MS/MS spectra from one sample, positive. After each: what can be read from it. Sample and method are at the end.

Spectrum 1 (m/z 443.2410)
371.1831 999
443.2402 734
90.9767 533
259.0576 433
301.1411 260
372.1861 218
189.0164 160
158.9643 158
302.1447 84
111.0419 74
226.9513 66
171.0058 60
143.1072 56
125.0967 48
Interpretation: C24H36NaO6+; most likely C24H36O6 as [M+Na]+. No structure assigned. Likely class: Benzene and substituted derivatives. tR 6.3 min.
Peak formulas, by exact mass: 111.0419 C4H8NaO2+; 125.0967 C8H13O+; 143.1072 C8H15O2+; 189.0164 C8H6NaO4+; 259.0576 C12H12NaO5+; 301.1411 C16H22NaO4+; 371.1831 C20H28NaO5+ loss of C4H8O; 443.2402 C24H36NaO6+ (precursor)

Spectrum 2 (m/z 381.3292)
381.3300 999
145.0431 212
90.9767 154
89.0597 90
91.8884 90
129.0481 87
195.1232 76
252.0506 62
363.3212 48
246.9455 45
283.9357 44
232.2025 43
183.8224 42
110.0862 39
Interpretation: Fragments with one fitting formula: 89.0597 C4H9O2+. Formula: undetermined. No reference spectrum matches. tR 6.4 min.

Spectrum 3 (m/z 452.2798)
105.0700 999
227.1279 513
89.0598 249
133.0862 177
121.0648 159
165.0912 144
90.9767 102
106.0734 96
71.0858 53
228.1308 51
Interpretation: Fragments with one fitting formula: 133.0862 C6H13O3+, 121.0648 C8H9O+, 105.0700 C8H9+, 89.0598 C4H9O2+, 71.0858 C5H11+. Formula: undetermined. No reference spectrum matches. tR 5.7 min.

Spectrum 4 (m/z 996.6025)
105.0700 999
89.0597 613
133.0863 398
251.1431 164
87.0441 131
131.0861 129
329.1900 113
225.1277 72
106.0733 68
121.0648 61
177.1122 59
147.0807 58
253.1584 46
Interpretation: Fragments with one fitting formula: 133.0863 C6H13O3+, 131.0861 C10H11+, 121.0648 C8H9O+, 105.0700 C8H9+, 89.0597 C4H9O2+, 87.0441 C4H7O2+. Formula: undetermined. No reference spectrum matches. tR 6.1 min.

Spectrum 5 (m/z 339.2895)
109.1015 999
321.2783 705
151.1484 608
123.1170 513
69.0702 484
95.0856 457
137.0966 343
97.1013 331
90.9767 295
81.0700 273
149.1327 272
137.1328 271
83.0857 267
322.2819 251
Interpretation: C21H39O3+; most likely C21H38O3 as [M+H]+. No structure assigned. tR 6.1 min.
Peak formulas, by exact mass: 69.0702 C5H9+; 81.0700 C6H9+; 83.0857 C6H11+; 95.0856 C7H11+; 97.1013 C7H13+; 109.1015 C8H13+; 123.1170 C9H15+; 137.0966 C9H13O+; 137.1328 C10H17+; 149.1327 C11H17+; 151.1484 C11H19+; 321.2783 C21H37O2+ loss of H2O

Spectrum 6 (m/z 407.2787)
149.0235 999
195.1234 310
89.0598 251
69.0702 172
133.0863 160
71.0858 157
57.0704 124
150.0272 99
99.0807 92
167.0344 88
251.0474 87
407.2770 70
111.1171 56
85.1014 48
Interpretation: C24H39O5+; most likely C24H38O5 as [M+H]+. No structure assigned. tR 6.4 min.
Peak formulas, by exact mass: 57.0704 C4H9+; 69.0702 C5H9+; 71.0858 C5H11+; 85.1014 C6H13+; 99.0807 C6H11O+; 111.1171 C8H15+; 149.0235 C8H5O3+; 167.0344 C8H7O4+; 195.1234 C8H19O5+; 407.2770 C24H39O5+ (precursor)

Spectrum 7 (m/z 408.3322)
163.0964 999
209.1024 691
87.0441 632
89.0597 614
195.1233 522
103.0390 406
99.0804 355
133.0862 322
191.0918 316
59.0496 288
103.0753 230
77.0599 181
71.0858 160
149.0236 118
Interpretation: C21H46NO6+; most likely C21H42O6 as [M+NH4]+. No structure assigned. tR 6.3 min.
Peak formulas, by exact mass: 59.0496 C3H7O+; 71.0858 C5H11+; 77.0599 C3H9O2+; 87.0441 C4H7O2+; 99.0804 C6H11O+; 103.0390 C4H7O3+; 103.0753 C5H11O2+; 163.0964 C7H15O4+; 191.0918 C8H15O5+; 195.1233 C8H19O5+; 209.1024 C8H17O6+

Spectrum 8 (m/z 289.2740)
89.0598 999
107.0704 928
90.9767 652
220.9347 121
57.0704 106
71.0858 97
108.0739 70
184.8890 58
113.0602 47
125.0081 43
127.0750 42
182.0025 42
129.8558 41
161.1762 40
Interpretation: C17H37O3+; most likely C17H36O3 as [M+H]+. No structure assigned. Likely class: Organooxygen compounds. A better scan would help confirm this. tR 6.4 min.
Peak formulas, by exact mass: 57.0704 C4H9+; 71.0858 C5H11+; 107.0704 C4H11O3+
Possible structures for C17H36O3 [M+H]+ (probability): 0.27 2-(2-tridecoxyethoxy)ethanol, CCCCCCCCCCCCCOCCOCCO; 0.04 2-[2-(11-methyldodecoxy)ethoxy]ethanol, CC(C)CCCCCCCCCCOCCOCCO; 0.69 none of these

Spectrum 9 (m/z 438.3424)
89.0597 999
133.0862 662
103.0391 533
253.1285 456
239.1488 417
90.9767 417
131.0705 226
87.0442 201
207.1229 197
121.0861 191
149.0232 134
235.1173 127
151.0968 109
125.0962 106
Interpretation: C22H48NO7+; most likely C22H44O7 as [M+NH4]+. No structure assigned. Likely class: Carboxylic acids and derivatives. tR 6.0 min.
Peak formulas, by exact mass: 87.0442 C4H7O2+; 89.0597 C4H9O2+; 103.0391 C4H7O3+; 121.0861 C5H13O3+; 125.0962 C8H13O+; 131.0705 C6H11O3+; 133.0862 C6H13O3+; 151.0968 C6H15O4+; 207.1229 C9H19O5+; 235.1173 C10H19O6+; 239.1488 C10H23O6+; 253.1285 C10H21O7+
Possible structures for C22H44O7 [M+NH4]+ (probability): 0.15 3,6,9,12,15-Pentaoxaheptacosanoicacid, CCCCCCCCCCCCOCCOCCOCCOCCOCC(=O)O; 0.04 CCCCCCCCCCCCOC(=O)COCCOCCOCCOCCO (in silico); 0.81 none of these

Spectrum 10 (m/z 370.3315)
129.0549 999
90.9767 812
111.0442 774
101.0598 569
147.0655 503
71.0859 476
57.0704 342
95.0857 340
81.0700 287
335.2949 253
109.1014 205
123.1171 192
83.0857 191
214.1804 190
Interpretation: Ion formula probably C22H44NO3+. tR 5.7 min.
Peak formulas, by exact mass: 57.0704 C4H9+; 71.0859 C5H11+; 81.0700 C6H9+; 83.0857 C6H11+; 95.0857 C7H11+; 101.0598 C5H9O2+; 109.1014 C8H13+; 111.0442 C6H7O2+; 123.1171 C9H15+; 129.0549 C6H9O3+; 214.1804 C12H24NO2+; 335.2949 C22H39O2+ loss of H2O + NH3

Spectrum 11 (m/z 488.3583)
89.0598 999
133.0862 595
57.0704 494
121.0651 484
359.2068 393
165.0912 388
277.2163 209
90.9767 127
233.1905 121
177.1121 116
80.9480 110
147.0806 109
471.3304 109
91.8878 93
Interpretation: [M+NH4]+ of C26H46O7, probably CC(C)(C)CC(C)(C)c1ccc(OCCOCCOCCOCCOCCOCCO)cc1. Likely class: Benzene and substituted derivatives. tR 5.5 min.
Peak formulas, by exact mass: 57.0704 C4H9+ (*C(C)(C)C); 121.0651 C8H9O+; 147.0806 C10H11O+; 165.0912 C10H13O2+; 233.1905 C16H25O+ (*CCOc1ccc(C(C)(C)CC(C)(C)C)cc1); 359.2068 C18H31O7+ (*c1ccc(OCCOCCOCCOCCOCCOCCO)cc1)
Possible structures for C26H46O7 [M+NH4]+ (probability): 0.76 CC(C)(C)CC(C)(C)c1ccc(OCCOCCOCCOCCOCCOCCO)cc1; 0.24 none of these

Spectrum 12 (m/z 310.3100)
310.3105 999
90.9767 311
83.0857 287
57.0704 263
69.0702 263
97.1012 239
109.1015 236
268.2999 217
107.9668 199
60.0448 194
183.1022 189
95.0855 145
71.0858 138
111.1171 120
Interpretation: C20H40NO+; most likely C20H39NO as [M+H]+. No structure assigned. tR 5.6 min.
Peak formulas, by exact mass: 57.0704 C4H9+; 60.0448 C2H6NO+; 69.0702 C5H9+; 71.0858 C5H11+; 83.0857 C6H11+; 95.0855 C7H11+; 97.1012 C7H13+; 109.1015 C8H13+; 111.1171 C8H15+; 268.2999 C18H38N+ loss of C2H2O; 310.3105 C20H40NO+ (precursor)

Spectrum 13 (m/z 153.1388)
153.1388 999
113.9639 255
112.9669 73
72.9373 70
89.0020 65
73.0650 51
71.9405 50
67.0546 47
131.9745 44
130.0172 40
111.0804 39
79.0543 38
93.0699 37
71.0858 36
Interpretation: Ion formula probably C9H17N2+. This ion alone may not settle the call. tR 6.0 min.

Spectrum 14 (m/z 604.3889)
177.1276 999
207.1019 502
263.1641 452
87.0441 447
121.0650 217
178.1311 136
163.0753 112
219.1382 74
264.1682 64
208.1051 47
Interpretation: Fragments with one fitting formula: 121.0650 C8H9O+, 87.0441 C4H7O2+. Formula: undetermined. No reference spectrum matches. tR 6.1 min.

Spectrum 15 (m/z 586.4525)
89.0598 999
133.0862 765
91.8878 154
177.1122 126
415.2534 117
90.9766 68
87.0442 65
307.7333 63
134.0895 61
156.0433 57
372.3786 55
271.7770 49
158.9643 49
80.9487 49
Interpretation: C29H64NO10+; most likely C29H60O10 as [M+NH4]+. No structure assigned. A better scan would help confirm this. tR 5.6 min.
Peak formulas, by exact mass: 87.0442 C4H7O2+; 89.0598 C4H9O2+; 133.0862 C6H13O3+; 177.1122 C8H17O4+; 415.2534 C18H39O10+
Possible structures for C29H60O10 [M+NH4]+ (probability): 0.47 CCCCCCCCCCCOCCOCCOCCOCCOCCOCCOCCOCCOCCO; 0.53 none of these

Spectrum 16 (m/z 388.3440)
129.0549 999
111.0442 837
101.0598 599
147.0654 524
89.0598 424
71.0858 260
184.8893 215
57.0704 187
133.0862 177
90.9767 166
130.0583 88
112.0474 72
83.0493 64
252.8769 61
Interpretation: C22H46NO4+; most likely C22H42O4 as [M+NH4]+. No structure assigned. tR 6.2 min.
Peak formulas, by exact mass: 57.0704 C4H9+; 71.0858 C5H11+; 83.0493 C5H7O+; 101.0598 C5H9O2+; 111.0442 C6H7O2+; 129.0549 C6H9O3+; 147.0654 C6H11O4+
Possible structures for C22H42O4 [M+NH4]+ (probability): 0.22 Di(2-ethylhexyl) adipate, CCCCC(CC)COC(=O)CCCCC(=O)OCC(CC)CCCC; 0.04 6-hexadecan-7-yloxy-6-oxohexanoic acid, CCCCCCCCCC(CCCCCC)OC(=O)CCCCC(=O)O; 0.04 dioctan-2-yl hexanedioate, CCCCCCC(C)OC(=O)CCCCC(=O)OC(C)CCCCCC; 0.70 none of these

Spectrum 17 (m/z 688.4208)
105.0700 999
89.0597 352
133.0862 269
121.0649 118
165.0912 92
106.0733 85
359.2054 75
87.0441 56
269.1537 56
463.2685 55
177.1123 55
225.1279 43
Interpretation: Fragments with one fitting formula: 133.0862 C6H13O3+, 121.0649 C8H9O+, 105.0700 C8H9+, 89.0597 C4H9O2+, 87.0441 C4H7O2+. Formula: undetermined. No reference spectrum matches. tR 6.3 min.

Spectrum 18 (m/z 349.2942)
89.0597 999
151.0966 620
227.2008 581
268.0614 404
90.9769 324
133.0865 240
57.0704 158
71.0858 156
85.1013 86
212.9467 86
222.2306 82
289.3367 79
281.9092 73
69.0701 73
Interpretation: C19H41O5+; most likely C19H40O5 as [M+H]+. No structure assigned. tR 5.8 min.
Peak formulas, by exact mass: 57.0704 C4H9+; 69.0701 C5H9+; 71.0858 C5H11+; 85.1013 C6H13+; 151.0966 C6H15O4+
Possible structures for C19H40O5 [M+H]+ (probability): 0.46 2-[2-[2-(2-undecoxyethoxy)ethoxy]ethoxy]ethanol, CCCCCCCCCCCOCCOCCOCCOCCO; 0.03 2-[2-[2-[2-(2-methyldecoxy)ethoxy]ethoxy]ethoxy]ethanol, CCCCCCCCC(C)COCCOCCOCCOCCO; 0.51 none of these

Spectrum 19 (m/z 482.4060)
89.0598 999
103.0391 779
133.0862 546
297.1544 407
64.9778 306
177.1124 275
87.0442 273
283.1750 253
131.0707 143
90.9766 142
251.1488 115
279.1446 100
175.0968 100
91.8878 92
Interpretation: Ion formula probably C25H56NO7+. tR 6.0 min.
Peak formulas, by exact mass: 87.0442 C4H7O2+; 103.0391 C4H7O3+; 131.0707 C6H11O3+; 175.0968 C8H15O4+; 251.1488 C11H23O6+; 283.1750 C12H27O7+
Possible structures for C25H52O7 [M+NH4]+ (probability): 0.26 CCCCCCCCCCCCCOCCOCCOCCOCCOCCOCCO; 0.03 CCCCCCCCCCCC(C)OCCOCCOCCOCCOCCOCCO (in silico); 0.71 none of these

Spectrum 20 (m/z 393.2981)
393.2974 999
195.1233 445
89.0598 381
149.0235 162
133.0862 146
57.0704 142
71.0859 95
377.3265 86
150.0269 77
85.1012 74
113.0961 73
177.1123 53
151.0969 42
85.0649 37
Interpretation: Fragments with one fitting formula: 151.0969 C6H15O4+, 133.0862 C6H13O3+, 113.0961 C7H13O+, 89.0598 C4H9O2+, 85.1012 C6H13+, 85.0649 C5H9O+, 71.0859 C5H11+, 57.0704 C4H9+. Formula: undetermined. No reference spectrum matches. tR 6.0 min.

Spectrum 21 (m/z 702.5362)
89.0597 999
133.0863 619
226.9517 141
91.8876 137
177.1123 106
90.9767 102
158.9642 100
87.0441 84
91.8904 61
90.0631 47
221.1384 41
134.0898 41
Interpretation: C35H76NO12+; most likely C35H72O12 as [M+NH4]+. No structure assigned. A better scan would help confirm this. tR 6.2 min.
Peak formulas, by exact mass: 87.0441 C4H7O2+; 89.0597 C4H9O2+; 133.0863 C6H13O3+; 177.1123 C8H17O4+; 221.1384 C10H21O5+
Possible structures for C35H72O12 [M+NH4]+ (probability): 0.29 CCCCCCCCCCCCCOCCOCCOCCOCCOCCOCCOCCOCCOCCOCCOCCO; 0.08 CC(C)CCCCCCCCCCOCCOCCOCCOCCOCCOCCOCCOCCOCCOCCOCCO; 0.63 none of these

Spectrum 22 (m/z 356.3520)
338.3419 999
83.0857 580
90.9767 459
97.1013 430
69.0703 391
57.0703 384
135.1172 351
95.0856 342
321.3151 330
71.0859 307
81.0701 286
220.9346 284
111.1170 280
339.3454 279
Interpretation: C22H46NO2+; most likely C22H45NO2 as [M+H]+. No structure assigned. Likely class: Fatty Acyls. tR 6.5 min.
Peak formulas, by exact mass: 57.0703 C4H9+; 69.0703 C5H9+; 71.0859 C5H11+; 81.0701 C6H9+; 83.0857 C6H11+; 95.0856 C7H11+; 97.1013 C7H13+; 111.1170 C8H15+; 135.1172 C10H15+; 321.3151 C22H41O+ loss of H2O + NH3; 338.3419 C22H44NO+ loss of H2O

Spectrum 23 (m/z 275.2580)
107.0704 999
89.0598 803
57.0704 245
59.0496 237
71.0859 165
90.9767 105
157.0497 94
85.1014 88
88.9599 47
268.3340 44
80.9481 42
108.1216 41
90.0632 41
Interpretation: Tentatively 2-(2-dodecoxyethoxy)ethanol, CCCCCCCCCCCCOCCOCCO or a related isomer (C16H34O3, [M+H]+). Likely class: Organooxygen compounds. tR 6.0 min.
Peak formulas, by exact mass: 57.0704 C4H9+; 59.0496 C3H7O+; 71.0859 C5H11+; 85.1014 C6H13+; 107.0704 C4H11O3+
Possible structures for C16H34O3 [M+H]+ (probability): 0.68 2-(2-dodecoxyethoxy)ethanol, CCCCCCCCCCCCOCCOCCO; 0.32 none of these

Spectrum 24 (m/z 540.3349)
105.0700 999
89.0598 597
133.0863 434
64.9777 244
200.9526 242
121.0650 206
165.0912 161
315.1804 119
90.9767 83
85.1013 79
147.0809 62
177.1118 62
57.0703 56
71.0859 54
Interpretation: Fragments with one fitting formula: 133.0863 C6H13O3+, 121.0650 C8H9O+, 105.0700 C8H9+, 89.0598 C4H9O2+, 85.1013 C6H13+, 71.0859 C5H11+, 57.0703 C4H9+. Candidate ion formulas, none certain: C29H50NO6S+ (71% of fragment height). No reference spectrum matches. tR 5.7 min.

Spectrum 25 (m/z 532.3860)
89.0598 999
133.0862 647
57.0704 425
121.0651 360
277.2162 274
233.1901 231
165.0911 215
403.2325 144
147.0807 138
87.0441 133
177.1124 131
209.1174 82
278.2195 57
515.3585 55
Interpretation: [M+NH4]+ of C28H50O8, probably CC(C)(C)CC(C)(C)c1ccc(OCCOCCOCCOCCOCCOCCOCCO)cc1. Likely class: Benzene and substituted derivatives. tR 5.5 min.
Peak formulas, by exact mass: 57.0704 C4H9+ (*C(C)(C)C); 87.0441 C4H7O2+; 121.0651 C8H9O+; 147.0807 C10H11O+; 165.0911 C10H13O2+; 209.1174 C12H17O3+; 233.1901 C16H25O+ (*CCOc1ccc(C(C)(C)CC(C)(C)C)cc1); 277.2162 C18H29O2+ (*CCOCCOc1ccc(C(C)(C)CC(C)(C)C)cc1); 403.2325 C20H35O8+ (*c1ccc(OCCOCCOCCOCCOCCOCCOCCO)cc1); 515.3585 C28H51O8+ loss of NH3
Possible structures for C28H50O8 [M+NH4]+ (probability): 0.77 CC(C)(C)CC(C)(C)c1ccc(OCCOCCOCCOCCOCCOCCOCCO)cc1; 0.23 none of these

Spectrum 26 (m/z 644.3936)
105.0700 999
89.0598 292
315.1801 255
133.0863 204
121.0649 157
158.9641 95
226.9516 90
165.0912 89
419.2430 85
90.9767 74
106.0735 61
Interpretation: Fragments with one fitting formula: 133.0863 C6H13O3+, 121.0649 C8H9O+, 105.0700 C8H9+, 89.0598 C4H9O2+. Formula: undetermined. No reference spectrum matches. tR 6.3 min.

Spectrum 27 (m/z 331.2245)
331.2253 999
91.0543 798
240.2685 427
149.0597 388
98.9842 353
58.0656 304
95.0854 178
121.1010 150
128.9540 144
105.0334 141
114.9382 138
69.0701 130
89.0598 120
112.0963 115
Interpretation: Ion formula probably C19H32NaO3+. This ion alone may not settle the call. tR 6.0 min.
Peak formulas, by exact mass: 69.0701 C5H9+; 91.0543 C7H7+; 95.0854 C7H11+; 105.0334 C7H5O+; 121.1010 C9H13+; 149.0597 C9H9O2+; 331.2253 C19H32NaO3+ (precursor)

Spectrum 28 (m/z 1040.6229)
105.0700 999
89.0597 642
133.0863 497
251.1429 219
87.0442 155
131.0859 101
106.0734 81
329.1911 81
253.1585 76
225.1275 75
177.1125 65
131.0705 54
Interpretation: Fragments with one fitting formula: 133.0863 C6H13O3+, 131.0859 C10H11+, 131.0705 C6H11O3+, 105.0700 C8H9+, 89.0597 C4H9O2+, 87.0442 C4H7O2+. Formula: undetermined. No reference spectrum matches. tR 6.1 min.

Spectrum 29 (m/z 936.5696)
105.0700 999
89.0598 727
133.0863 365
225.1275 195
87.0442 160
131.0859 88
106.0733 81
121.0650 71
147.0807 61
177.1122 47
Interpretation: Ion formula probably C50H82NO15+. tR 5.5 min.
Peak formulas, by exact mass: 87.0442 C4H7O2+; 89.0598 C4H9O2+; 105.0700 C8H9+; 121.0650 C8H9O+; 131.0859 C10H11+; 133.0863 C6H13O3+; 147.0807 C10H11O+; 177.1122 C8H17O4+; 225.1275 C16H17O+

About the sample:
Mass spectrometer: Q Exactive
Study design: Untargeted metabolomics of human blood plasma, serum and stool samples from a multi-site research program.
Sample metadata: run type: blank
Title: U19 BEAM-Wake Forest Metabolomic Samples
